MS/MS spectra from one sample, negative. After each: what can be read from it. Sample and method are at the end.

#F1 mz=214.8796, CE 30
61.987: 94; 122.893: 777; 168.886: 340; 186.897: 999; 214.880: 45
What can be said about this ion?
Reads as inorganic or metal-containing ion. (p = 0.80). Retention time: 12.7 min.

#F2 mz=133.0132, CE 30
71.013: 781 "C3H3O2- (CH2O3 lost)"; 115.003: 999 "C4H3O4- (H2O lost)"; 125.169: 72; 133.013: 165 "C4H5O5- (precursor)"
Which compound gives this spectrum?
Ion formula C4H5O5-; adduct and structure open. This scan alone may not settle the call. (p = 0.95). Retention time: 12.7 min.

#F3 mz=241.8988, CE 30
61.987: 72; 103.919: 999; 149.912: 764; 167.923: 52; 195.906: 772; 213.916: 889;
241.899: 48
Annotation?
Reads as inorganic or metal-containing ion. (p = 0.80). Retention time: 12.7 min.

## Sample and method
Sample origin: Arabidopsis thaliana
MS platform: Thermo Q Exactive HF hybrid Orbitrap
Method: HILIC amide, negative mode
Material: plant tissue
Data set: Arabidopsis Nit1 knockout metabolomics
Repository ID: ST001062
